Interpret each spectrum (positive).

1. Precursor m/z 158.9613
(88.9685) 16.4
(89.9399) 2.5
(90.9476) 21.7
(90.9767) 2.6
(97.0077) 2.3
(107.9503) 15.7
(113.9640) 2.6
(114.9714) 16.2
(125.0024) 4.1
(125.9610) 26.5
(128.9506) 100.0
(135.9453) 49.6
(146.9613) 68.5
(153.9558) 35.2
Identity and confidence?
Likely inorganic or metal-containing ion. Retention time: 1.5 min.

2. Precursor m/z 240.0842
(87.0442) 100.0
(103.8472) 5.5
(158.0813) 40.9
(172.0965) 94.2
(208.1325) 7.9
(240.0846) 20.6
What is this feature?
Best ion formula, uncertain: C9H15NNaO5+. This ion alone may not settle the call. Retention time: 2.8 min.
Peaks: 87.0442 = C4H7O2+ (C5H8NNaO3 lost) | 158.0813 = C7H12NO3+ (C2H3NaO2 lost) | 172.0965 = C8H14NO3+ (CHNaO2 lost) | 240.0846 = C9H15NNaO5+ (precursor)

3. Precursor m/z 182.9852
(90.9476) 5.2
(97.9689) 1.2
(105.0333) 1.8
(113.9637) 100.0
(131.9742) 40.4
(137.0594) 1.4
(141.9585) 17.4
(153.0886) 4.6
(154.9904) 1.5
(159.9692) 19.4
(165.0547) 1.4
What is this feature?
Likely inorganic or metal-containing ion. Retention time: 2.4 min.

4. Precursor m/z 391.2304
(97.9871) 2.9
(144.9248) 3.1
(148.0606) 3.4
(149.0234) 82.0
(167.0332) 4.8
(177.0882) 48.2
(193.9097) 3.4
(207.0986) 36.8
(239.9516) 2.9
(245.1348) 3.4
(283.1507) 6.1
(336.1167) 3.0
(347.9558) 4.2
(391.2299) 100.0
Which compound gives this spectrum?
[M+H]+ of C15H30N6O6, probably Hexa(methoxymethyl)melamine, COCN(COC)c1nc(N(COC)COC)nc(N(COC)COC)n1. Retention time: 2.6 min.
Peaks: 148.0606 = C5H10NO4+ | 149.0234 = C8H5O3+ | 167.0332 = C8H7O4+ | 177.0882 = C7H9N6+ | 245.1348 = C8H17N6O3+ (C7H14O3 lost) | 391.2299 = C15H31N6O6+ (precursor)
Ranked candidates for C15H30N6O6 [M+H]+: Hexa(methoxymethyl)melamine, COCN(COC)c1nc(N(COC)COC)nc(N(COC)COC)n1, p=78% | something else, p=22%

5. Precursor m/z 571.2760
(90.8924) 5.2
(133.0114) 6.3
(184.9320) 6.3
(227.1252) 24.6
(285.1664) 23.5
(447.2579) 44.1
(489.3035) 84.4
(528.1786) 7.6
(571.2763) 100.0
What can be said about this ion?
Ranked ion formulas (unconfirmed): C25H45N2NaO9P+ 0.24. Retention time: 2.6 min.

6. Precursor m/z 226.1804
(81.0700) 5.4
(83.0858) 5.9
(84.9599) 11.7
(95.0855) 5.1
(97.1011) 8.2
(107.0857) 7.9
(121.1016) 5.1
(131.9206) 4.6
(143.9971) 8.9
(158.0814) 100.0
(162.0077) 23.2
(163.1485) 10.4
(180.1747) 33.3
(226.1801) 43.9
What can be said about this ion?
Ion formula C13H24NO2+; adduct and structure open. This scan alone may not settle the call. Much of the strong signal is not assigned to this ion. Retention time: 3.8 min.

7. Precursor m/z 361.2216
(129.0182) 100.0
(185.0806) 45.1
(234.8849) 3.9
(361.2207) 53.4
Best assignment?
Tentatively Tributyl citrate, CCCCOC(=O)CC(O)(CC(=O)OCCCC)C(=O)OCCCC (C18H32O7, [M+H]+). Likely class: Carboxylic acids and derivatives. Retention time: 2.8 min.
Peaks: 129.0182 = C5H5O4+ | 185.0806 = C9H13O4+ (C9H20O3 lost) | 361.2207 = C18H33O7+ (precursor)
Ranked candidates for C18H32O7 [M+H]+: Tributyl citrate, CCCCOC(=O)CC(O)(CC(=O)OCCCC)C(=O)OCCCC, p=63% | tris(2-methylpropyl) 2-hydroxypropane-1,2,3-tricarboxylate, CC(C)COC(=O)CC(O)(CC(=O)OCC(C)C)C(=O)OCC(C)C, p=9% | CCCCOC(=O)CC(O)(CC(=O)OCC(C)C)C(=O)OCCCC, p=6% | CCCCOC(=O)CC(O)(CC(=O)OCC(C)C)C(=O)OCC(C)C, p=3% | something else, p=19%

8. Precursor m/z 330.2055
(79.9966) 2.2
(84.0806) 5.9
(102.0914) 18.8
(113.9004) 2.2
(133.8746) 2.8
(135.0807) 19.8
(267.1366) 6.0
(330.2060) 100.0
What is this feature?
Tentatively CN(C)CC(O)COc1ccc(C(C)(C)c2ccc(O)cc2)cc1 or a related isomer (C20H27NO3, [M+H]+). Retention time: 3.2 min.
Peaks: 84.0806 = C5H10N+ | 102.0914 = C5H12NO+ | 135.0807 = C9H11O+ (C11H17NO2 lost) | 267.1366 = C18H19O2+ (C2H9NO lost) | 330.2060 = C20H28NO3+ (precursor)
Ranked candidates for C20H27NO3 [M+H]+: CN(C)CC(O)COc1ccc(C(C)(C)c2ccc(O)cc2)cc1, p=19% | CCNCC(O)COc1ccc(C(C)(C)c2ccc(O)cc2)cc1 (in silico), p=7% | something else, p=74%

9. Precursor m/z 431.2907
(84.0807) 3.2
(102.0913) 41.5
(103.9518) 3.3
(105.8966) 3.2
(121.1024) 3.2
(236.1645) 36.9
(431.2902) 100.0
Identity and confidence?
Likely formula C25H38N2O4 ([M+H]+, ion C25H39N2O4+). Retention time: 2.8 min.
Peaks: 84.0807 = C5H10N+ | 102.0913 = C5H12NO+ | 236.1645 = C14H22NO2+ (C11H17NO2 lost) | 431.2902 = C25H39N2O4+ (precursor)
Ranked candidates for C25H38N2O4 [M+H]+: CN(C)CC(O)COc1ccc(C(C)(C)c2ccc(OCC(O)CN(C)C)cc2)cc1, p=22% | COc1ccc(CCN(C)CCCN(C)CCc2ccc(OC)c(OC)c2)cc1OC, p=10% | CNCCC(O)COc1ccc(C(C)(C)c2ccc(OCC(O)CCNC)cc2)cc1, p=7% | something else, p=61%

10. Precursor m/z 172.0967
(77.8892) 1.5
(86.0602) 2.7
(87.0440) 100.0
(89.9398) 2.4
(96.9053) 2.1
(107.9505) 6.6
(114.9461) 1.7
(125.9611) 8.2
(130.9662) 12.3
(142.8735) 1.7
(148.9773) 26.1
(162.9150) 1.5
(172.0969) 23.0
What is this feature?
Ion formula C8H14NO3+; adduct and structure open. This scan alone may not settle the call. Retention time: 2.0 min.
Peaks: 87.0440 = C4H7O2+ (C4H7NO lost) | 172.0969 = C8H14NO3+ (precursor)

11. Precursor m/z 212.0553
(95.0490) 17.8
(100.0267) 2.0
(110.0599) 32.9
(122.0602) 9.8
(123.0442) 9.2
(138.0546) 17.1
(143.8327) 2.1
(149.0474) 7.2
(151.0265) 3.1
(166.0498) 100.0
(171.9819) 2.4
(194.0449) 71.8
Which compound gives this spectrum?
[M+H]+ of C9H9NO5, probably DIMBOA, COc1ccc2c(c1)OC(O)C(=O)N2O. Retention time: 2.0 min.
Peaks: 95.0490 = C6H7O+ (C3H3NO4 lost) | 110.0599 = C6H8NO+ (C3H2O4 lost) | 122.0602 = C7H8NO+ (C2H2O4 lost) | 123.0442 = C7H7O2+ (C2H3NO3 lost) | 138.0546 = C7H8NO2+ (C2H2O3 lost) | 166.0498 = C8H8NO3+ (CH2O2 lost) | 194.0449 = C9H8NO4+ (H2O lost)
Ranked candidates for C9H9NO5 [M+H]+: DIMBOA, COc1ccc2c(c1)OC(O)C(=O)N2O, p=80% | something else, p=20%

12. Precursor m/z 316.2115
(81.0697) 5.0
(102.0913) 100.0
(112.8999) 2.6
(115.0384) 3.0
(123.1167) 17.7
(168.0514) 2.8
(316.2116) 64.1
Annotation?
Likely formula C16H29NO5 ([M+H]+, ion C16H30NO5+). Likely class: Fatty Acyls. Retention time: 1.7 min.
Peaks: 81.0697 = C6H9+ | 102.0913 = C5H12NO+ | 123.1167 = C9H15+ (C7H15NO5 lost) | 316.2116 = C16H30NO5+ (precursor)
Ranked candidates for C16H29NO5 [M+H]+: COC(=O)CCC(=O)OCCN1C(C)(C)CC(O)CC1(C)C, p=11% | CC1(C)CC(OC(=O)CCCC(=O)O)CC(C)(C)N1CCO (in silico), p=3% | COC(=O)CCC(=O)OC1CC(C)(C)N(CCO)C(C)(C)C1 (in silico), p=3% | something else, p=83%

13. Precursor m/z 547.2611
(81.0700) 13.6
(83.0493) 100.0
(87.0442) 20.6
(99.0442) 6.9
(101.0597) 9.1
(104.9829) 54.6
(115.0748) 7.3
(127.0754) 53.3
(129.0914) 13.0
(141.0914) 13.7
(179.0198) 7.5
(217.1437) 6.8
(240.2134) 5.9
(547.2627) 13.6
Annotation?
Fragments with one fitting formula: 141.0914 C8H13O2+, 129.0914 C7H13O2+, 87.0442 C4H7O2+, 83.0493 C5H7O+, 81.0700 C6H9+. Retention time: 3.3 min.

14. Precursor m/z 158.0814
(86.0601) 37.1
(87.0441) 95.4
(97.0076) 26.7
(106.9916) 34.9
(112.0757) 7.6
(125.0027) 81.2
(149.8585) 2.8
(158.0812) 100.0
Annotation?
Best ion formula, uncertain: C7H12NO3+. Retention time: 3.3 min.

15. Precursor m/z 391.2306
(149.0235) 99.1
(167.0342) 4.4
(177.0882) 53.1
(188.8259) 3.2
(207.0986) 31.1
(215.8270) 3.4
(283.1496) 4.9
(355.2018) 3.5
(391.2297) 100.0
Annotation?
[M+H]+ of C15H30N6O6, probably Hexa(methoxymethyl)melamine, COCN(COC)c1nc(N(COC)COC)nc(N(COC)COC)n1. Likely class: Organonitrogen compounds. Retention time: 3.3 min.
Peaks: 149.0235 = C8H5O3+ | 177.0882 = C7H9N6+ | 391.2297 = C15H31N6O6+ (precursor)
Ranked candidates for C15H30N6O6 [M+H]+: Hexa(methoxymethyl)melamine, COCN(COC)c1nc(N(COC)COC)nc(N(COC)COC)n1, p=78% | something else, p=22%

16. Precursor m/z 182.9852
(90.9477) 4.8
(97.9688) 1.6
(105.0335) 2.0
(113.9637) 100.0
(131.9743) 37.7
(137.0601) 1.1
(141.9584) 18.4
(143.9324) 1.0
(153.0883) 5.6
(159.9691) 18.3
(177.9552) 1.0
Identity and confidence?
Likely inorganic or metal-containing ion. Retention time: 2.0 min.

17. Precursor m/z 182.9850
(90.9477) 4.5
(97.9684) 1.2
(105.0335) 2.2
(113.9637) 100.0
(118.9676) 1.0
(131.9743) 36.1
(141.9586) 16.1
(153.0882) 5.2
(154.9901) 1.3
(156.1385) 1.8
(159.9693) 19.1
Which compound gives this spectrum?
Likely inorganic or metal-containing ion. Retention time: 3.4 min.

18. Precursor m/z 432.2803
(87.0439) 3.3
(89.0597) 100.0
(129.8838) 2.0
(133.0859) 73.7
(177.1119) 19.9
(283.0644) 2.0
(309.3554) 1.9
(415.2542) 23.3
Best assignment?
[M+NH4]+ of C18H38O10, probably Nonaethylene glycol, OCCOCCOCCOCCOCCOCCOCCOCCOCCO. Retention time: 2.1 min.
Peaks: 89.0597 = C4H9O2+ | 133.0859 = C6H13O3+ | 177.1119 = C8H17O4+ | 415.2542 = C18H39O10+ (NH3 lost)
Ranked candidates for C18H38O10 [M+NH4]+: Nonaethylene glycol, OCCOCCOCCOCCOCCOCCOCCOCCOCCO, p=88% | something else, p=12%

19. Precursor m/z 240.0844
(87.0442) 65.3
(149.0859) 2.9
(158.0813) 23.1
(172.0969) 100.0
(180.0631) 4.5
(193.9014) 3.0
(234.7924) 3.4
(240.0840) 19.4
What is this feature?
Best ion formula, uncertain: C9H15NNaO5+. This ion alone may not settle the call. Retention time: 3.2 min.
Peaks: 87.0442 = C4H7O2+ (C5H8NNaO3 lost) | 158.0813 = C7H12NO3+ (C2H3NaO2 lost) | 172.0969 = C8H14NO3+ (CHNaO2 lost) | 180.0631 = C7H11NNaO3+ (C2H4O2 lost) | 240.0840 = C9H15NNaO5+ (precursor)

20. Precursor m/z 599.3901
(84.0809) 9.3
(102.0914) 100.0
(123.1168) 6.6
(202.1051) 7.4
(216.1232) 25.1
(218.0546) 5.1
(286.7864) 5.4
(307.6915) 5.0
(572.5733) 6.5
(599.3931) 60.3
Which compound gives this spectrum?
Fragments with one fitting formula: 123.1168 C9H15+, 84.0809 C5H10N+. Ranked ion formulas (unconfirmed): C31H55N2O9+ 0.17. Retention time: 2.1 min.

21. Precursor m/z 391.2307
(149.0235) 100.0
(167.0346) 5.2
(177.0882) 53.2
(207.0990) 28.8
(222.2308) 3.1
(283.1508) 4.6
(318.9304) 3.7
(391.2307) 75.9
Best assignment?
[M+H]+ of C15H30N6O6, probably Hexa(methoxymethyl)melamine, COCN(COC)c1nc(N(COC)COC)nc(N(COC)COC)n1. Retention time: 3.7 min.
Peaks: 149.0235 = C8H5O3+ | 177.0882 = C7H9N6+ | 207.0990 = C8H11N6O+ (C7H20O5 lost) | 391.2307 = C15H31N6O6+ (precursor)
Ranked candidates for C15H30N6O6 [M+H]+: Hexa(methoxymethyl)melamine, COCN(COC)c1nc(N(COC)COC)nc(N(COC)COC)n1, p=79% | something else, p=21%

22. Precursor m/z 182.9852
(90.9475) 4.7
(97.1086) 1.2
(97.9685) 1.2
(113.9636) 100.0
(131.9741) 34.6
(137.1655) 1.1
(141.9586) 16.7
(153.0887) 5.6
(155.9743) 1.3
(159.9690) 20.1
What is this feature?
Likely inorganic or metal-containing ion. Retention time: 1.4 min.

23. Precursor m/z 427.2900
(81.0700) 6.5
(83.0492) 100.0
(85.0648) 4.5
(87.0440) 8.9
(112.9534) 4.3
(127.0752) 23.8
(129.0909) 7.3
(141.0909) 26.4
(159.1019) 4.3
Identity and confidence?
Likely formula C20H42O9 ([M+H]+, ion C20H43O9+). Retention time: 2.8 min.
Peaks: 81.0700 = C6H9+ | 83.0492 = C5H7O+ | 85.0648 = C5H9O+ | 87.0440 = C4H7O2+ | 127.0752 = C7H11O2+ | 129.0909 = C7H13O2+ | 141.0909 = C8H13O2+ | 159.1019 = C8H15O3+
Ranked candidates for C20H42O9 [M+H]+: CC(O)COCC(COCC(C)O)(COCC(C)O)COCC(C)OCC(C)O, p=44% | CC(O)COCC(CO)(COCC(C)OCC(C)O)COCC(C)OCC(C)O, p=18% | something else, p=38%

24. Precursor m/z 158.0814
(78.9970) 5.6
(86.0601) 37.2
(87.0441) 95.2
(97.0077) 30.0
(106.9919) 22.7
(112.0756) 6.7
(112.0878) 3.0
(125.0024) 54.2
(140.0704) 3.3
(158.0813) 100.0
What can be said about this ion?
Best ion formula, uncertain: C7H12NO3+. Retention time: 3.7 min.
Peaks: 86.0601 = C4H8NO+ (C3H4O2 lost) | 87.0441 = C4H7O2+ (C3H5NO lost) | 112.0756 = C6H10NO+ (CH2O2 lost) | 158.0813 = C7H12NO3+ (precursor)

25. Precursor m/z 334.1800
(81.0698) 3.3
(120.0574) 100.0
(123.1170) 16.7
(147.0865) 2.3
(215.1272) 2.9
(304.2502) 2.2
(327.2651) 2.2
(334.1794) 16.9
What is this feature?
Likely formula C16H28ClNO4 ([M+H]+, ion C16H29ClNO4+). Retention time: 2.2 min.
Peaks: 120.0574 = C5H11ClN+ | 123.1170 = C9H15+ | 334.1794 = C16H29ClNO4+ (precursor)
Ranked candidates for C16H28ClNO4 [M+H]+: CC1(C)CC(OC(=O)CCCC(=O)O)CC(C)(C)N1CCCl (in silico), p=14% | something else, p=86%

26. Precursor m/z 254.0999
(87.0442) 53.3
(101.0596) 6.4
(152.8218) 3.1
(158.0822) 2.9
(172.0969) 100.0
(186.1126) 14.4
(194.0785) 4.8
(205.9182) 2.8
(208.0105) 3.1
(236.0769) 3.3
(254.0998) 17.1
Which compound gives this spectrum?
Tentatively 2-[acetyl(2-acetyloxyethyl)amino]ethyl acetate, CC(=O)OCCN(CCOC(C)=O)C(C)=O (C10H17NO5, [M+Na]+). Likely class: Carboxylic acids and derivatives. Retention time: 3.5 min.
Peaks: 87.0442 = C4H7O2+ (C6H10NNaO3 lost) | 101.0596 = C5H9O2+ (C5H8NNaO3 lost) | 172.0969 = C8H14NO3+ (C2H3NaO2 lost) | 186.1126 = C9H16NO3+ (CHNaO2 lost) | 194.0785 = C8H13NNaO3+ (C2H4O2 lost) | 254.0998 = C10H17NNaO5+ (precursor)
Ranked candidates for C10H17NO5 [M+Na]+: 2-[acetyl(2-acetyloxyethyl)amino]ethyl acetate, CC(=O)OCCN(CCOC(C)=O)C(C)=O, p=65% | something else, p=35%

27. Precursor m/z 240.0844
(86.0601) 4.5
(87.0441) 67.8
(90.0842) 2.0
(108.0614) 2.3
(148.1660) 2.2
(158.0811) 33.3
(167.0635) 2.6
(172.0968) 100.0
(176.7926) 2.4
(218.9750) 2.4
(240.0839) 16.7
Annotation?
Fragments with one fitting formula: 87.0441 C4H7O2+. Ranked ion formulas (unconfirmed): C9H15NNaO5+ 0.10. Retention time: 3.5 min.

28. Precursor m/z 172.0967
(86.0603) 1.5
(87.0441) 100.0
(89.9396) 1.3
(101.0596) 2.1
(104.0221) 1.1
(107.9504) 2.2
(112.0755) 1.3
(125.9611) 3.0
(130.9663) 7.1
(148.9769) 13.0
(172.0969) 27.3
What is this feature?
Best ion formula, uncertain: C8H14NO3+. This scan alone may not settle the call. Retention time: 3.0 min.
Peaks: 87.0441 = C4H7O2+ (C4H7NO lost) | 172.0969 = C8H14NO3+ (precursor)

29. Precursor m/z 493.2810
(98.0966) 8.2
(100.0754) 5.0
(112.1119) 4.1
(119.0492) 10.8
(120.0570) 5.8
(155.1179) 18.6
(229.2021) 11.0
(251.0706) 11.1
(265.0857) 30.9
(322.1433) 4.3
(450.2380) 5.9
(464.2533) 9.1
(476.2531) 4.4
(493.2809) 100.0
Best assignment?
Tentatively O=C1C2c3cc(ccc3OC2c2ccc(O)cc2)C2CC(O)=NCCCN1CCCCNCCCN2 or a related isomer (C28H36N4O4, [M+H]+). Retention time: 2.2 min.
Peaks: 98.0966 = C6H12N+ | 100.0754 = C5H10NO+ | 112.1119 = C7H14N+ | 119.0492 = C8H7O+ | 120.0570 = C8H8O+• | 155.1179 = C8H15N2O+ | 229.2021 = C11H25N4O+ | 251.0706 = C16H11O3+ | 265.0857 = C17H13O3+ | 322.1433 = C20H20NO3+ (C8H17N3O lost) | 450.2380 = C26H32N3O4+ (C2H5N lost) | 464.2533 = C27H34N3O4+ (CH3N lost) | 476.2531 = C28H34N3O4+ (NH3 lost) | 493.2809 = C28H37N4O4+ (precursor)
Ranked candidates for C28H36N4O4 [M+H]+: O=C1C2c3cc(ccc3OC2c2ccc(O)cc2)C2CC(O)=NCCCN1CCCCNCCCN2, p=35% | O=C1CC2NCCCNCCCCN(CCCN1)C(=O)C=Cc1ccc(O)c(c1)Oc1ccc2cc1, p=12% | O=C1CC2NCCCNCCCCN(CCCN1)C(=O)C1c3c(cccc32)OC1c1ccc(O)cc1, p=11% | O=C1CC2NCCCCNCCCN(CCCN1)C(=O)C1c3cc2ccc3OC1c1ccc(O)cc1, p=6% | something else, p=36%

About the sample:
Instrument: Q-Exactive
Run type: blank
Project: Corn Time Laps II
Keywords: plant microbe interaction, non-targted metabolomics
